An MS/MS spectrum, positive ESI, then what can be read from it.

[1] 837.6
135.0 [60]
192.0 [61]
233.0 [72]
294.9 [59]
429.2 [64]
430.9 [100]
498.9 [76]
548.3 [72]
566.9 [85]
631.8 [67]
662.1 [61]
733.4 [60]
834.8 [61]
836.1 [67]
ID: Best ion formula, uncertain: C47H86N2O8P+. tR 19.7 min.

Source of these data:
Source given for the study: Microbial and fungal isolates from lichen
Mass spectrometer: maXis
Study design: Microbial isolates (bacteria, fungi, cyanobacteria) were cultured from a Peltigera hymenina lichen on different agar media and extracted for LC-MS/MS. The data were co-networked with lichen scrape spectra to assign molecules to producer microbes.
Material: agar culture extract
Study: Lichen isolates
